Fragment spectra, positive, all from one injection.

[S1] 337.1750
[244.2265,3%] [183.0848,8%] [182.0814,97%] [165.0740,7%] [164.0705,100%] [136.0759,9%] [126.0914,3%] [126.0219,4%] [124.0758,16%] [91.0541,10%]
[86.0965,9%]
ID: Likely formula C17H24N2O5 ([M+H]+, ion C17H25N2O5+). This scan alone may not settle the call. Estimated probability 0.79. RT = 175 s.
Assigned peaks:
86.0965 C5H12N+
91.0541 C7H7+
124.0758 C7H10NO+
136.0759 C8H10NO+
164.0705 C9H10NO2+
182.0814 C9H12NO3+

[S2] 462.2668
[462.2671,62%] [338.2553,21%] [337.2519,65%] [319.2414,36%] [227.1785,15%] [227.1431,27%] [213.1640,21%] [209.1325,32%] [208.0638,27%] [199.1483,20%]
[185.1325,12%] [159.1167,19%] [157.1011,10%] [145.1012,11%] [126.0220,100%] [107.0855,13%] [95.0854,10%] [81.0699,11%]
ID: Tentative composition C26H40NO4S+. Estimated probability 0.64. RT = 198 s.
Assigned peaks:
81.0699 C6H9+
95.0854 C7H11+
107.0855 C8H11+
126.0220 C2H8NO3S+
145.1012 C11H13+
157.1011 C12H13+
159.1167 C12H15+
185.1325 C14H17+
199.1483 C15H19+
208.0638 C7H14NO4S+
209.1325 C16H17+
213.1640 C16H21+
227.1431 C16H19O+
227.1785 C17H23+
319.2414 C24H31+
337.2519 C24H33O+
462.2671 C26H40NO4S+ precursor

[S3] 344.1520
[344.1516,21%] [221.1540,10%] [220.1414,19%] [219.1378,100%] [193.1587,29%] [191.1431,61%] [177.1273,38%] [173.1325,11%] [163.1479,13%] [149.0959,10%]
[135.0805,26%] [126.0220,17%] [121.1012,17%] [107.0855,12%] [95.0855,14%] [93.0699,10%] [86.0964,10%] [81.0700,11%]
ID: Likely formula C16H25NO5S ([M+H]+, ion C16H26NO5S+). Estimated probability 0.85. RT = 184 s.
Assigned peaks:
81.0700 C6H9+
86.0964 C5H12N+
93.0699 C7H9+
95.0855 C7H11+
107.0855 C8H11+
121.1012 C9H13+
126.0220 C2H8NO3S+
135.0805 C9H11O+
149.0959 C10H13O+
163.1479 C12H19+
173.1325 C13H17+
177.1273 C12H17O+
191.1431 C13H19O+
193.1587 C13H21O+
219.1378 C14H19O2+
221.1540 C14H21O2+
344.1516 C16H26NO5S+ precursor

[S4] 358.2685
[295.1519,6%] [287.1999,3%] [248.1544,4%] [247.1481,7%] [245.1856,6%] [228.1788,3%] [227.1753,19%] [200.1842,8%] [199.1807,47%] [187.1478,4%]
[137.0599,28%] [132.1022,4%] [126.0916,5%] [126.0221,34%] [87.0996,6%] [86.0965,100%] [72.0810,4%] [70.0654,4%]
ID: Likely formula C18H35N3O4 ([M+H]+, ion C18H36N3O4+). Estimated probability 0.93. RT = 168 s.
Structure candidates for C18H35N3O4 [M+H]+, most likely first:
0.15 Leu-leu-leu, CC(C)CC(N)C(=O)NC(CC(C)C)C(=O)NC(CC(C)C)C(=O)O
0.04 Ile-Ile-Ile, CCC(C)C(N)C(=O)NC(C(=O)NC(C(=O)O)C(C)CC)C(C)CC
0.81 something else
Assigned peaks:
86.0965 C5H12N+
126.0916 C7H12NO+
137.0599 C8H9O2+
199.1807 C11H23N2O+
227.1753 C12H23N2O2+
245.1856 C12H25N2O3+

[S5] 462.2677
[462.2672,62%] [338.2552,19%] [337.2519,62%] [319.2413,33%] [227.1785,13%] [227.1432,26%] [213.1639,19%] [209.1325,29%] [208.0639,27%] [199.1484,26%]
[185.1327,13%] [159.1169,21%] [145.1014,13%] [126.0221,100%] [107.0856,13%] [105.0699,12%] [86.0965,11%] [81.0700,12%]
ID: Tentative composition C26H40NO4S+. Estimated probability 0.64. RT = 188 s.
Assigned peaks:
81.0700 C6H9+
86.0965 C5H12N+
105.0699 C8H9+
107.0856 C8H11+
126.0221 C2H8NO3S+
145.1014 C11H13+
159.1169 C12H15+
185.1327 C14H17+
199.1484 C15H19+
208.0639 C7H14NO4S+
209.1325 C16H17+
213.1639 C16H21+
227.1432 C16H19O+
227.1785 C17H23+
319.2413 C24H31+
337.2519 C24H33O+
462.2672 C26H40NO4S+ precursor

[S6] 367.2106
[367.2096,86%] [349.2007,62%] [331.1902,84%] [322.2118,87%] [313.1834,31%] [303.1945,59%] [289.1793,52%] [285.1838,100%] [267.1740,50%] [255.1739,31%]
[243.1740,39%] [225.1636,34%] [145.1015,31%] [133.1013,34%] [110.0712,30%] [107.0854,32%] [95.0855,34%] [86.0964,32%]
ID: Neutral losses: H2O to 349.2007, 2 H2O to 331.1902, CH2O2 + H2O to 303.1945. Fragments with one fitting formula: 145.1015 C11H13+, 133.1013 C10H13+, 107.0854 C8H11+, 95.0855 C7H11+, 86.0964 C5H12N+. Commonly read as 86.0964 (leucine or isoleucine immonium), though other structures fit. RT = 177 s

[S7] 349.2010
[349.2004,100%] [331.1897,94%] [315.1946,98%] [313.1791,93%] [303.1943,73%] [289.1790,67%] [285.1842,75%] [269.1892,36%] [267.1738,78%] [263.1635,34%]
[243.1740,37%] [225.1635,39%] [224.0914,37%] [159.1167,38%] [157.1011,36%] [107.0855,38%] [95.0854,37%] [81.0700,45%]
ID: Ion formula C20H29O5+; adduct and structure open. Estimated probability 1.00. RT = 187 s.
Assigned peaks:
81.0700 C6H9+
95.0854 C7H11+
107.0855 C8H11+
157.1011 C12H13+
159.1167 C12H15+
225.1635 C17H21+
243.1740 C17H23O+
263.1635 C16H23O3+
267.1738 C19H23O+
269.1892 C19H25O+
285.1842 C19H25O2+
289.1790 C18H25O3+
303.1943 C19H27O3+
313.1791 C20H25O3+
331.1897 C20H27O4+
349.2004 C20H29O5+ precursor

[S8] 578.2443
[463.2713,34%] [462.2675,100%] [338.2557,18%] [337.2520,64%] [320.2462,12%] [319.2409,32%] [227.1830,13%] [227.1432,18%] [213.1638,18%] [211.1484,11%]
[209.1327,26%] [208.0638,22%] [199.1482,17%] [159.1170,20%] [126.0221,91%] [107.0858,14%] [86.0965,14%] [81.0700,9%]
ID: [M+H-H2O]+ of C26H45NO10S2; a weak lead is 3-Sulfocholyltaurine, CC(CCC(=O)NCCS(=O)(=O)O)C1CCC2C3C(O)CC4CC(OS(=O)(=O)O)CCC4(C)C3CC(O)C12C or something close to it. Likely class: Steroids and steroid derivatives. Estimated probability 0.52. RT = 193 s.
Structure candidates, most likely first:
0.20 3-Sulfocholyltaurine, CC(CCC(=O)NCCS(=O)(=O)O)C1CCC2C3C(O)CC4CC(OS(=O)(=O)O)CCC4(C)C3CC(O)C12C as [M+H-H2O]+
0.07 CC(CCC(=O)NCCS(=O)(=O)O)C1CCC2C3C(OS(=O)(=O)O)CC4CC(O)CCC4(C)C3CC(O)C12C as [M+H-H2O]+
0.06 CC(CCC(=O)NCCS(=O)(=O)O)C1CCC2C3C(O)C=C4CC(OS(=O)(=O)O)CCC4(C)C3CCC12C as [M+H]+
0.67 something else
Assigned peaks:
81.0700 C6H9+
86.0965 C5H12N+
107.0858 C8H11+
126.0221 C2H8NO3S+
159.1170 C12H15+
199.1482 C15H19+
208.0638 C7H14NO4S+
209.1327 C16H17+
211.1484 C16H19+
213.1638 C16H21+
227.1432 C16H19O+
227.1830 C14H27S+
319.2409 C24H31+
337.2520 C24H33O+
462.2675 C22H40NO9+

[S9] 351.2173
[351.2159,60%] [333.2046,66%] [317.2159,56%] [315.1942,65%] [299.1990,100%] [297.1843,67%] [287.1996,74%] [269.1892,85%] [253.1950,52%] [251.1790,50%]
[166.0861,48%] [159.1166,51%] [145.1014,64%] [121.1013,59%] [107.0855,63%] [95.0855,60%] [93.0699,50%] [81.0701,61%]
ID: Neutral losses: 3 H2O to 297.1843. Fragments with one fitting formula: 159.1166 C12H15+, 145.1014 C11H13+, 121.1013 C9H13+, 107.0855 C8H11+, 95.0855 C7H11+, 93.0699 C7H9+, 81.0701 C6H9+. Tentative formulas, best first: C21H27N4O+ (80% of fragment height). RT = 181 s

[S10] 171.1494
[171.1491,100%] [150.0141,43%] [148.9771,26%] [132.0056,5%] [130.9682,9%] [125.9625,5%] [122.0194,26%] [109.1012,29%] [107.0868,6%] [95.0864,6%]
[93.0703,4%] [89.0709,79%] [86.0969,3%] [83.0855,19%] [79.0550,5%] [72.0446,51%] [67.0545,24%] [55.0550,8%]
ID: [M+H]+ of C9H18N2O; best candidate, uncertain: 3-Cyclohexyl-1,1-dimethylurea, CN(C)C(=O)NC1CCCCC1. Estimated probability 0.61. RT = 183 s.
Structure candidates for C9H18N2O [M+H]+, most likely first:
0.61 3-Cyclohexyl-1,1-dimethylurea, CN(C)C(=O)NC1CCCCC1
0.39 something else
Assigned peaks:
55.0550 C4H7+
67.0545 C5H7+
72.0446 C3H6NO+
79.0550 C6H7+
83.0855 C6H11+
86.0969 C5H12N+
89.0709 C3H9N2O+
93.0703 C7H9+
95.0864 C7H11+
109.1012 C8H13+
171.1491 C9H19N2O+ precursor

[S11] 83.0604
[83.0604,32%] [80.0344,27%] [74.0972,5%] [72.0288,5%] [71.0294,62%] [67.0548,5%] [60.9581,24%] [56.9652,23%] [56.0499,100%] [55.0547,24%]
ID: Ion formula C4H7N2+; adduct and structure open. This scan alone may not settle the call. RT = 194 s

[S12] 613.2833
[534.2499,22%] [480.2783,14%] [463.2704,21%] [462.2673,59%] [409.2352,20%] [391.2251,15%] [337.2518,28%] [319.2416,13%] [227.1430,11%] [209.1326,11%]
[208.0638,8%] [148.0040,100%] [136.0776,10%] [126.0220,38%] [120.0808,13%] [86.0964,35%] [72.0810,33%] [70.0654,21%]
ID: [M+NH4]+ of C26H45NO10S2; a weak lead is 3-Sulfocholyltaurine, CC(CCC(=O)NCCS(=O)(=O)O)C1CCC2C3C(O)CC4CC(OS(=O)(=O)O)CCC4(C)C3CC(O)C12C or something close to it. Likely class: Steroids and steroid derivatives. This scan alone may not settle the call. Estimated probability 0.52. RT = 180 s.
Structure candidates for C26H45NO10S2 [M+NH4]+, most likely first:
0.25 3-Sulfocholyltaurine, CC(CCC(=O)NCCS(=O)(=O)O)C1CCC2C3C(O)CC4CC(OS(=O)(=O)O)CCC4(C)C3CC(O)C12C
0.12 CC(CCC(=O)NCCS(=O)(=O)O)C1CCC2C3C(OS(=O)(=O)O)CC4CC(O)CCC4(C)C3CC(O)C12C
0.03 CC(CCC(=O)NCCS(=O)(=O)O)C1CCC2C3C(O)CC4CC(O)CCC4(C)C3CC(OS(=O)(=O)O)C12C (in silico)
0.60 something else
Assigned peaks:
70.0654 C4H8N+
72.0810 C4H10N+
86.0964 C5H12N+
120.0808 C8H10N+
126.0220 C2H8NO3S+
208.0638 C7H14NO4S+
227.1430 C16H19O+
391.2251 C18H35N2O5S+
409.2352 C18H37N2O6S+
462.2673 C22H40NO9+

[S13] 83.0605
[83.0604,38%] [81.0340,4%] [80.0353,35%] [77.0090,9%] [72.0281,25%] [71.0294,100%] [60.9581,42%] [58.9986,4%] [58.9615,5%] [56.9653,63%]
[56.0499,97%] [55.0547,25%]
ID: Ion formula C4H7N2+; adduct and structure open. This scan alone may not settle the call. Some main peaks are unassigned, so the spectrum may be mixed. RT = 171 s

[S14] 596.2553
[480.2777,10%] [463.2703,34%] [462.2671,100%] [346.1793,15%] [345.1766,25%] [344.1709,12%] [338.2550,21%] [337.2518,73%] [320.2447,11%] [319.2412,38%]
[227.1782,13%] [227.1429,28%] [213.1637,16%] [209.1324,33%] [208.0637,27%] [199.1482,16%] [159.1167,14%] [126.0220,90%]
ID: [M+H]+ of C26H45NO10S2; a weak lead is 3-Sulfocholyltaurine, CC(CCC(=O)NCCS(=O)(=O)O)C1CCC2C3C(O)CC4CC(OS(=O)(=O)O)CCC4(C)C3CC(O)C12C or something close to it. Likely class: Steroids and steroid derivatives. Estimated probability 0.52. RT = 200 s.
Structure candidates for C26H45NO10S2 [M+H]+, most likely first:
0.40 3-Sulfocholyltaurine, CC(CCC(=O)NCCS(=O)(=O)O)C1CCC2C3C(O)CC4CC(OS(=O)(=O)O)CCC4(C)C3CC(O)C12C
0.13 CC(CCC(=O)NCCS(=O)(=O)O)C1CCC2C3C(OS(=O)(=O)O)CC4CC(O)CCC4(C)C3CC(O)C12C
0.06 CC(CCC(=O)NCCS(=O)(=O)O)C1CCC2C3C(OS(=O)(=O)O)C(O)C4CC(O)CCC4(C)C3CCC12C
0.41 something else
Assigned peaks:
126.0220 C2H8NO3S+
159.1167 C12H15+
199.1482 C15H19+
208.0637 C7H14NO4S+
209.1324 C16H17+
213.1637 C16H21+
227.1429 C16H19O+
227.1782 C17H23+
319.2412 C24H31+
337.2518 C24H33O+
345.1766 C13H29O10+
462.2671 C22H40NO9+
480.2777 C22H42NO10+

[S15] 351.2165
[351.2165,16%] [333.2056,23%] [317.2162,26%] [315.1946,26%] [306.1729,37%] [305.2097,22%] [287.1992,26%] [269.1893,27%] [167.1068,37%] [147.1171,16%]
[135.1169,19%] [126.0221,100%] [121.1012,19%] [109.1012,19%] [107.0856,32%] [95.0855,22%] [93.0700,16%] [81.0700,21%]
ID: Likely formula C20H30O5 ([M+H]+, ion C20H31O5+). Estimated probability 0.75. RT = 199 s.
Assigned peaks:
81.0700 C6H9+
93.0700 C7H9+
95.0855 C7H11+
107.0856 C8H11+
109.1012 C8H13+
121.1012 C9H13+
135.1169 C10H15+
147.1171 C11H15+
167.1068 C10H15O2+
269.1893 C19H25O+
287.1992 C19H27O2+
305.2097 C19H29O3+
315.1946 C20H27O3+
333.2056 C20H29O4+
351.2165 C20H31O5+ precursor

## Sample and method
Source: Mus musculus
MS platform: Q-Exactive
Preparation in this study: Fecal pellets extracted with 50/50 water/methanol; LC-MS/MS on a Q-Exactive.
Setting: On counter
Extract: 50/50 water/methanol
Treatment: room air control
Genotype: LDLR knockout
Latitude and longitude as deposited: 32.84 N, 117.26 W
Dose: 4 weeks
Cage: 12
Medium: high-fat diet
Time: collection 2
Material: feces
Project: Mouse Fecal Metabolites
Tags: Mouse, Fecal, Feces
MassIVE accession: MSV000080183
